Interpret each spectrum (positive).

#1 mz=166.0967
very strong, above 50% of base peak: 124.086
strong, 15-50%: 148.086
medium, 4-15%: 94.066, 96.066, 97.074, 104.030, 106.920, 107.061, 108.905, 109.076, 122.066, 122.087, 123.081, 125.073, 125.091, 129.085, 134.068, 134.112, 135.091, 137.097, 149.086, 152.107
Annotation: Losses from the precursor: H2O to 148.086, C2H2O to 124.086. Likely formula C8H11N3O ([M+H]+, ion C8H12N3O+). Retention 839 s.
Candidates for C8H11N3O [M+H]+, with the chance of each: CC(=O)Nc1cc(C)cc(N)n1 (in silico) 0.05 | CC(=O)Nc1c(N)cccc1N (in silico) 0.04 | CC(=O)Nc1ccc(C)c(N)n1 (in silico) 0.04 | not listed 0.87

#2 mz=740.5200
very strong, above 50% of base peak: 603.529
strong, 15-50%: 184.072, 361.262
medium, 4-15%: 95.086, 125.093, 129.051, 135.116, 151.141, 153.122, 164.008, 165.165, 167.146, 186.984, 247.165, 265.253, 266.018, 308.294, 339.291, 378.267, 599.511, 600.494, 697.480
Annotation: Fragments: 697.480 C39H70O8P+, 339.291 C21H39O3+. Likely formula C41H74NO8P ([M+H]+, ion C41H75NO8P+). Class: Glycerophospholipids. Retention 777 s.

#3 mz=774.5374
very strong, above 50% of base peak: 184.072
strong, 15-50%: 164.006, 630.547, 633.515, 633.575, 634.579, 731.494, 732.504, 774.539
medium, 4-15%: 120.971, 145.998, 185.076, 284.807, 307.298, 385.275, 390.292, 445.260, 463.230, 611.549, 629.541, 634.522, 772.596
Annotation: Tentative composition C45H77NO7P+. Class: Glycerophospholipids. This scan alone may not settle the call. Retention 794 s.

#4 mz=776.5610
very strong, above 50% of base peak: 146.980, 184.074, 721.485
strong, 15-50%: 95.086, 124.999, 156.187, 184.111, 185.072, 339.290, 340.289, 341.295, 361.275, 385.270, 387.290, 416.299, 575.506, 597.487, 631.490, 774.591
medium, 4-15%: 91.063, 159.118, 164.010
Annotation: Tentative composition C45H79NO7P+. This scan alone may not settle the call. Retention 766 s.

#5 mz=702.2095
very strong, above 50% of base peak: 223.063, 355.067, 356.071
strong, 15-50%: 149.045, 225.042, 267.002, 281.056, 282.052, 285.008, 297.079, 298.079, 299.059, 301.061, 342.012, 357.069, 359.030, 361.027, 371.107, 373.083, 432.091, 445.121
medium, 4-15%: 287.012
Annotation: Likely siloxane background ion. Retention 775 s.

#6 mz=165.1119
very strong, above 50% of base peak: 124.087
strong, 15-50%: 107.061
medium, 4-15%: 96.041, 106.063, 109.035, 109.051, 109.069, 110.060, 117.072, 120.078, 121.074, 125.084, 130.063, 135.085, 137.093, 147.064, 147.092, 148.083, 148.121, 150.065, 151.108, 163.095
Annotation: Composition C8H13N4+; not identified further. This scan alone may not settle the call. Retention 982 s.

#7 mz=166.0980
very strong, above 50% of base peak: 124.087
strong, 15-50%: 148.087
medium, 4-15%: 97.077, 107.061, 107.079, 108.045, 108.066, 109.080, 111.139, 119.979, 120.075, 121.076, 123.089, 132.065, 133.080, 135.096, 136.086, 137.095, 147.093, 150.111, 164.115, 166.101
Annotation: Losses from the precursor: H2O to 148.087, C2H2O to 124.087. Tentative composition C8H12N3O+. This scan alone may not settle the call. Retention 871 s.

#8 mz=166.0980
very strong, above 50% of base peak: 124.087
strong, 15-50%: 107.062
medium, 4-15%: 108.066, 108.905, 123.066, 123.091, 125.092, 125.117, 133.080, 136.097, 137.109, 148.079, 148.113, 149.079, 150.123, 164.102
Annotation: Losses from the precursor: C2H2O to 124.087. Low-mass fragments fit 123.091 C7H11N2+. Formula: undetermined. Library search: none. Retention 935 s.

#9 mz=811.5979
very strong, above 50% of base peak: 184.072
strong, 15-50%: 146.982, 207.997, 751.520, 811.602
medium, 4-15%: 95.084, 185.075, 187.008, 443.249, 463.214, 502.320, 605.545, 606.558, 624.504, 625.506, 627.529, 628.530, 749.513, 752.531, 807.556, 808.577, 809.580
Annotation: A weak lead: PC 38:4, C46H84NO8P, [M+H]+. What was isolated is the M+1 isotope of that ion. Retention 772 s.

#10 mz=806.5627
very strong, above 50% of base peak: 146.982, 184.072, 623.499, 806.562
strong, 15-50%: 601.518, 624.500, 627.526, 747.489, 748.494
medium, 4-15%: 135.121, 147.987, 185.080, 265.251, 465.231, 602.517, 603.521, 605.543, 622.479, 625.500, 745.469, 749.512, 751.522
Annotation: Losses from the precursor: C3H9N to 747.489. Peaks explained: 749.512 C41H75NaO8P+, 747.489 C41H73NaO8P+, 602.517 C38H68NO4+, 146.982 C2H5NaO4P+. Tentative composition C44H82NNaO8P+. Class: Glycerophospholipids. Retention 771 s.

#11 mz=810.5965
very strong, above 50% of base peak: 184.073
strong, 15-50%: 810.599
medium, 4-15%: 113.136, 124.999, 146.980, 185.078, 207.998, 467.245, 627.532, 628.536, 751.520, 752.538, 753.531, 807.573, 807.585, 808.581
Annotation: Probably PC 38:4, C46H84NO8P, as [M+H]+. Retention 782 s.

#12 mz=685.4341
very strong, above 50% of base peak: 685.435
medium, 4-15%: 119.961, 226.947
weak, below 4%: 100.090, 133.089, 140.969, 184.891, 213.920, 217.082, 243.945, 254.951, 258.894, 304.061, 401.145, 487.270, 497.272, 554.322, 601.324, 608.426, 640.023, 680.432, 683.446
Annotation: Composition C42H63NaO4P+; not identified further. Another ion of the same compound would help confirm this. Retention 843 s.

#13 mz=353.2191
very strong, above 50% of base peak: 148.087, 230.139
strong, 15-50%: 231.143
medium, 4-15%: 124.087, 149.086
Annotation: Tentative formulas, best first: C22H29N2O2+ 0.10. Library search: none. Retention 991 s.

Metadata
Organism: Homo sapiens
Acquired on: maXis
Preparation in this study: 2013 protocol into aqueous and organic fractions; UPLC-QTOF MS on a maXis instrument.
Method: organic extract, maXis
Material: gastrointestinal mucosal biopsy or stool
Title: Human dataset
Keywords: Human, Gastrointestinal tract
